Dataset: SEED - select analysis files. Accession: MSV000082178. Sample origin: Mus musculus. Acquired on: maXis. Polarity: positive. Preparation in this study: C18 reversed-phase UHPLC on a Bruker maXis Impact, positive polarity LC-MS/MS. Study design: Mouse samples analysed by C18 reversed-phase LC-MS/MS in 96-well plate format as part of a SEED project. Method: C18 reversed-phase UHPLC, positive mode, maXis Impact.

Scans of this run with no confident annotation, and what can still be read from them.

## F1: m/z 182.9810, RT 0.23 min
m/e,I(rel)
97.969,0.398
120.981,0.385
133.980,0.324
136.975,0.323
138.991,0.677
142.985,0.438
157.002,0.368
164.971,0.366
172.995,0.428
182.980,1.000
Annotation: Likely inorganic or metal-containing ion. (p = 0.80)

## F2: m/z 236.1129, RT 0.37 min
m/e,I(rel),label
96.046,0.340,
97.029,0.373,C5H5O2+
98.061,0.347,C5H8NO+
126.056,0.484,C6H8NO2+
128.070,0.247,
138.055,1.000,C7H8NO2+
144.065,0.852,C6H10NO3+
182.080,0.292,
200.091,0.366,C9H14NO4+
218.103,0.556,C9H16NO5+
Annotation: Tentatively Methyl 2-acetamido-2-deoxy-glucopyranoside, COC1OC(CO)C(O)C(O)C1NC(C)=O or a related isomer (C9H17NO6, [M+H]+). Class: Organooxygen compounds. This scan alone may not settle the call. (p = 0.70).
Possible structures for C9H17NO6 [M+H]+ (probability): 0.48 Methyl 2-acetamido-2-deoxy-glucopyranoside, COC1OC(CO)C(O)C(O)C1NC(C)=O; 0.10 COC1C(O)C(CO)OC(O)C1NC(C)=O; 0.42 none of these

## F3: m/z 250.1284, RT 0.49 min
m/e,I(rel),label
87.032,0.159,
131.059,0.193,
136.062,0.281,
137.047,0.180,C7H7NO2+•
153.039,0.152,C4H9O6+
168.103,0.416,C9H14NO2+
186.113,1.000,C9H16NO3+
214.105,0.182,
232.116,0.261,
234.952,0.171,
Annotation: Ion C10H20NO6+, likely [M+H]+ of C10H19NO6; structure open. This scan alone may not settle the call. (p = 0.87)

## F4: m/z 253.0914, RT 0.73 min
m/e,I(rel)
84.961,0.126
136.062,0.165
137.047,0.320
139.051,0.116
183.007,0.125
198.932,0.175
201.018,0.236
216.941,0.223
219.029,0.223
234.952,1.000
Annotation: By mass alone: 139.051 C6H7N2O2+.

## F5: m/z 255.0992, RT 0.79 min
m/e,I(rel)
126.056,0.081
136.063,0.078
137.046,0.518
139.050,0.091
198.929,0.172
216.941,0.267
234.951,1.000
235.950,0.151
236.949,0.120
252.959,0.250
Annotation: Best ion formula, uncertain: C11H15N2O5+. Much of the strong signal is not assigned to this ion.

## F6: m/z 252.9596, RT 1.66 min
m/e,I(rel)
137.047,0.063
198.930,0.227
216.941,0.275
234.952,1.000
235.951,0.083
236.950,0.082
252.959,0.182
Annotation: Likely inorganic or metal-containing ion. (p = 0.80)

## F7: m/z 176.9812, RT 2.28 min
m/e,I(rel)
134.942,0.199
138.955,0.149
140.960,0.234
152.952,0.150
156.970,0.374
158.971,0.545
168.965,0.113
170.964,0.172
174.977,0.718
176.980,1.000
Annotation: Likely inorganic or metal-containing ion. (p = 0.80)

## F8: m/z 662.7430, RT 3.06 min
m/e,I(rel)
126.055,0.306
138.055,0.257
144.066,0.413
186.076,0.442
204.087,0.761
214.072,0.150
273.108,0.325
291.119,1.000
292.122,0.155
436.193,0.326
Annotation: By mass alone: 144.066 C6H10NO3+, 126.055 C6H8NO2+.

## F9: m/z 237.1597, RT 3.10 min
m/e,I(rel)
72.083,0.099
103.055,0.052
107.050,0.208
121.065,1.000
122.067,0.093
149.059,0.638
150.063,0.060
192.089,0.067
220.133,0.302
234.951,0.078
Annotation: Formula candidates: C13H21N2O2+ (47% of fragment height). If right, neutral C13H20N2O2, [M+H]+. Assuming C13H21N2O2+: fragment formulas: 220.133 C13H18NO2+, 149.059 C9H9O2+, 121.065 C8H9O+, 107.050 C7H7O+, 103.055 C8H7+. Mass differences fit NH3 to 220.133.

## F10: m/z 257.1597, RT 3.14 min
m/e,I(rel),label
84.082,0.093,C5H10N+
116.071,0.233,C5H10NO2+
160.111,0.084,
195.115,0.091,
197.127,0.103,
198.113,1.000,C10H16NO3+
199.111,0.120,
216.936,0.078,
234.951,0.113,
257.163,0.098,C11H21N4O3+ precursor
Annotation: Best ion formula, uncertain: C11H21N4O3+. This scan alone may not settle the call. (p = 0.63).
Possible structures for C11H20N4O3 [M+H]+ (probability): 0.11 N=C(N)NCCCCC(=O)N1CCCC1C(=O)O (in silico); 0.89 none of these

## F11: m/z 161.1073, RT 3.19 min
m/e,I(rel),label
91.055,0.051,C7H7+
115.054,0.167,C9H7+
117.069,0.207,
118.063,0.037,
127.053,0.039,
128.053,0.044,
143.073,0.443,C10H9N+•
144.081,1.000,C10H10N+
145.084,0.081,
155.061,0.169,
Annotation: [M+H]+ of C10H12N2, probably Tryptamine, NCCc1c[nH]c2ccccc12. Class: Indoles and derivatives. (p = 0.83).
Possible structures for C10H12N2 [M+H]+ (probability): 0.83 Tryptamine, NCCc1c[nH]c2ccccc12; 0.17 none of these

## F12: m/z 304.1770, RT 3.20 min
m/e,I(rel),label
91.055,0.080,C7H7+
98.061,0.142,C5H8NO+
120.081,0.183,C8H10N+
175.088,0.096,C10H11N2O+
200.107,0.196,C13H14NO+
217.134,0.491,C13H17N2O+
218.137,0.087,
245.129,1.000,C14H17N2O2+
246.131,0.129,
304.177,0.211,C15H22N5O2+ precursor
Annotation: Tentatively N=C(N)NCCCC1NC(=O)C(Cc2ccccc2)NC1=O or a related isomer (C15H21N5O2, [M+H]+). Class: Carboxylic acids and derivatives. (p = 0.52).
Possible structures for C15H21N5O2 [M+H]+ (probability): 0.46 N=C(N)NCCCC1NC(=O)C(Cc2ccccc2)NC1=O; 0.54 none of these

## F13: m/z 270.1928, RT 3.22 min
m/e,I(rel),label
98.061,0.254,C5H8NO+
125.072,0.187,
138.128,0.190,C9H16N+
169.098,0.193,C8H13N2O2+
183.149,0.715,C10H19N2O+
207.115,0.143,
211.143,1.000,C9H17N5O+•
212.144,0.158,
251.139,0.262,
270.192,0.196,C12H24N5O2+ precursor
Annotation: Best ion formula, uncertain: C12H24N5O2+. (p = 0.59).
Possible structures for C12H23N5O2 [M+H]+ (probability): 0.40 cyclo(L-Leu-Arg), CC(C)CC1NC(=O)C(CCCNC(=N)N)NC1=O; 0.60 none of these

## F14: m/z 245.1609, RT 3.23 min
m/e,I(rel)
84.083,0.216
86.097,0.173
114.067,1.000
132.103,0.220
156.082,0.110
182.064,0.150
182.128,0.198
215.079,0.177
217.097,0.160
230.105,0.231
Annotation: By mass alone: 114.067 C4H8N3O+, 86.097 C5H12N+.

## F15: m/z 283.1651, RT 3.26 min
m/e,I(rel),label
83.061,0.152,C4H7N2+
84.080,0.058,C5H10N+
101.061,0.068,
136.064,0.042,
156.105,0.037,
165.101,0.059,
181.099,0.036,
183.113,0.529,C9H15N2O2+
281.151,0.078,
283.166,1.000,C14H23N2O4+ precursor
Annotation: Best ion formula, uncertain: C14H23N2O4+. This scan alone may not settle the call. (p = 0.69)

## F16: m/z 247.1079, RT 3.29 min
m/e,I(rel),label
84.082,0.144,
114.066,0.263,
129.071,0.259,C10H9+
130.067,0.113,
132.079,0.101,
144.082,0.201,C10H10N+
146.062,0.175,
156.081,1.000,C11H10N+
184.076,0.105,C12H10NO+
202.085,0.137,
Annotation: Best ion formula, uncertain: C13H15N2O3+. This spectrum alone may not be enough to confirm it. (p = 0.73)

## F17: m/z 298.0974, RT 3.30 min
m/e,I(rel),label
96.047,0.070,
110.073,0.091,
114.068,0.100,
116.072,0.074,C5H10NO2+
120.081,0.072,C8H10N+
136.040,0.155,C7H6NO2+
136.062,1.000,C5H6N5+
137.066,0.108,
149.105,0.065,
152.071,0.075,C8H10NO2+
Annotation: Best ion formula, uncertain: C11H16N5O3S+. This scan alone may not settle the call. (p = 0.73).
Possible structures for C11H15N5O3S [M+H]+ (probability): 0.10 5'-methylthioadenosine, CSCC1OC(n2cnc3c(N)ncnc32)C(O)C1O; 0.06 CSC1C(O)C(CO)OC1n1cnc2c(N)ncnc21; 0.84 none of these

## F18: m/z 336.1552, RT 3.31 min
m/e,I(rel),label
110.071,0.130,C5H8N3+
212.120,0.132,C15H16O+•
230.128,0.148,
246.123,0.451,
258.123,0.592,C14H16N3O2+
259.127,0.232,
272.141,0.179,C15H18N3O2+
276.135,1.000,C14H18N3O3+
300.135,0.280,C16H18N3O3+
318.144,0.212,
Annotation: Ion C16H22N3O5+, likely [M+H]+ of C16H21N3O5; structure open. (p = 0.83)

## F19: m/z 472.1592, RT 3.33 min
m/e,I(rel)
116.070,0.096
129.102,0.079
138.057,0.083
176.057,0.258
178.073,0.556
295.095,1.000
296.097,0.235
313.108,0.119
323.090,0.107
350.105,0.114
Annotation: By mass alone: 116.070 C5H10NO2+.

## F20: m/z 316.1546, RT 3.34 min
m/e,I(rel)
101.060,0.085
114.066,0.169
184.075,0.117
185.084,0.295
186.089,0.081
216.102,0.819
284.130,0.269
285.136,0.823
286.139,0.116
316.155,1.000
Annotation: Formula candidates: C18H22NO4+ (53% of fragment height). Assuming C18H22NO4+: fragment formulas: 284.130 C17H18NO3+, 216.102 C13H14NO2+, 184.075 C12H10NO+, 101.060 C5H9O2+. Mass differences fit CH4O to 284.130.

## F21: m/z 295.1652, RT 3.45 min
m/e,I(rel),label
101.061,0.116,C5H9O2+
119.036,0.065,
133.075,0.130,C8H9N2+
136.062,0.807,
137.065,0.057,
162.041,0.312,
177.102,0.076,C10H13N2O+
195.113,0.738,C10H15N2O2+
197.129,0.141,C10H17N2O2+
295.165,1.000,C15H23N2O4+ precursor
Annotation: Ion formula C15H23N2O4+; adduct and structure open. Class: Carboxylic acids and derivatives. This scan alone may not settle the call. (p = 0.97)

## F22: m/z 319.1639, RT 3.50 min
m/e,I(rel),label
84.083,0.091,
86.097,0.153,C5H12N+
119.060,0.197,C7H7N2+
162.054,0.091,C7H9NNaO2+
219.113,0.693,C12H15N2O2+
220.116,0.110,
259.115,0.089,
277.134,0.193,
317.151,0.147,
319.165,1.000,C15H24N2NaO4+ precursor
Annotation: Best ion formula, uncertain: C15H24N2NaO4+. This scan alone may not settle the call. (p = 0.75)

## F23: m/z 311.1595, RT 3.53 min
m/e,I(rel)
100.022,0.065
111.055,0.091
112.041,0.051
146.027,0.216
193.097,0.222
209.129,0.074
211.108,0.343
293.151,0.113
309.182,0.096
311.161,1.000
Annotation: Mass differences fit H2O to 293.151. By mass alone: 111.055 C5H7N2O+.

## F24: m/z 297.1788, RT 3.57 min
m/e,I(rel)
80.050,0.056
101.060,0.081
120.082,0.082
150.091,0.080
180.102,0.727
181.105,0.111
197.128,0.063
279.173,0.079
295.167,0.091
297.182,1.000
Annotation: By mass alone: 101.060 C5H9O2+, 80.050 C5H6N+.

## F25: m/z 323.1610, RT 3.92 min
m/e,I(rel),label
96.044,0.037,
96.081,0.043,C6H10N+
124.077,0.176,C7H10NO+
130.066,0.045,C9H8N+
136.075,0.429,C8H10NO+
164.071,1.000,C9H10NO2+
165.071,0.060,
182.082,0.191,C9H12NO3+
204.136,0.036,
274.110,0.040,
Annotation: Best ion formula, uncertain: C16H23N2O5+. (p = 0.51)

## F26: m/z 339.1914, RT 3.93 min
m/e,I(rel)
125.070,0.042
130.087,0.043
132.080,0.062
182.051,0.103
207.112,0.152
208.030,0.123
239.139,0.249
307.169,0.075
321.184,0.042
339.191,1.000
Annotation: By mass alone: 130.087 C6H12NO2+.

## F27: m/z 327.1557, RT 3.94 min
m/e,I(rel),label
150.056,0.250,C8H8NO2+
164.071,0.241,C9H10NO2+
166.051,0.226,C8H8NO3+
178.122,0.442,C11H16NO+
222.113,0.787,C12H16NO3+
224.130,0.334,C12H18NO3+
250.108,1.000,C13H16NO4+
264.122,0.373,
274.108,0.684,C15H16NO4+
292.119,0.444,C15H18NO5+
Annotation: Ion C15H23N2O6+, likely [M+H]+ of C15H22N2O6; structure open. (p = 0.73)

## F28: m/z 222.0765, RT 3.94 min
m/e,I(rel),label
119.088,0.071,
124.076,0.086,C7H10NO+
134.061,0.105,
144.046,0.145,C9H6NO+
148.038,0.107,
158.968,0.073,
162.055,1.000,C9H8NO2+
163.059,0.071,
176.982,0.105,
217.031,0.078,
Annotation: Ion C11H12NO4+, likely [M+H]+ of C11H11NO4; structure open. Class: Indoles and derivatives. This scan alone may not settle the call. (p = 0.92).
Possible structures for C11H11NO4 [M+H]+ (probability): 0.19 3,5-dihydroxy-3-(2-oxopropyl)-1H-indol-2-one, CC(=O)CC1(O)C(=O)Nc2ccc(O)cc21; 0.14 Methyl 5-hydroxyoxindole-3-acetate, COC(=O)CC1C(=O)Nc2ccc(O)cc21; 0.03 (7-hydroxy-2-oxo-3,4-dihydro-1H-quinolin-3-yl) acetate, CC(=O)OC1Cc2ccc(O)cc2NC1=O; 0.64 none of these

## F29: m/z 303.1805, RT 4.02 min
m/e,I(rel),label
115.076,0.171,C6H11O2+
119.086,0.305,C9H11+
121.101,0.116,C9H13+
159.117,1.000,C12H15+
160.121,0.116,
161.133,0.156,C12H17+
163.111,0.100,
175.147,0.076,
203.143,0.362,C14H19O+
221.153,0.073,C14H21O2+
Annotation: Ion C15H27O6+, likely [M+H]+ of C15H26O6; structure open. (p = 0.70)

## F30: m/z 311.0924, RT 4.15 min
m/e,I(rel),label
84.084,0.091,
107.049,0.139,C7H7O+
145.067,0.082,
191.085,0.078,C15H11+
209.106,0.092,
219.082,0.165,C16H11O+
247.076,1.000,C17H11O2+
248.079,0.142,
265.084,0.135,
309.163,0.091,
Annotation: Best ion formula, uncertain: C18H15O5+. (p = 0.84)

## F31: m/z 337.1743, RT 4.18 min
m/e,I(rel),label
124.076,0.138,C7H10NO+
136.076,0.321,C8H10NO+
164.071,1.000,C9H10NO2+
165.073,0.061,
182.081,0.156,C9H12NO3+
183.085,0.039,
218.153,0.032,
262.152,0.031,
Annotation: Best ion formula, uncertain: C17H25N2O5+. (p = 0.54)

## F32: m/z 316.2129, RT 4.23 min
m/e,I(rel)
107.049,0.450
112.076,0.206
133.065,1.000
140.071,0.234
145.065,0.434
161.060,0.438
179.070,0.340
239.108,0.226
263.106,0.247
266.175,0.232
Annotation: By mass alone: 107.049 C7H7O+.

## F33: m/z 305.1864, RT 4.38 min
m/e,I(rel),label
95.087,0.143,
120.083,0.160,
121.086,0.122,C5H13O3+
124.076,0.139,C7H10NO+
138.092,0.169,C8H12NO+
162.093,0.086,
166.086,0.109,C9H12NO2+
180.102,1.000,C10H14NO2+
181.104,0.170,
245.164,0.127,
Annotation: Best ion formula, uncertain: C17H25N2O3+. This spectrum alone may not be enough to confirm it. (p = 0.73).
Possible structures for C17H24N2O3 [M+H]+ (probability): 0.11 CC(NC(Cc1ccccc1)C(=O)O)C(=O)NC1CCCC1 (in silico); 0.89 none of these

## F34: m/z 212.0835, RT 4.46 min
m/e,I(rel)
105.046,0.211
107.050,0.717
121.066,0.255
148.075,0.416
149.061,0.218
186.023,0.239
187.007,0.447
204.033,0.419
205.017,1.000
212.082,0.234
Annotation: By mass alone: 121.066 C8H9O+, 107.050 C7H7O+, 105.046 C6H5N2+.
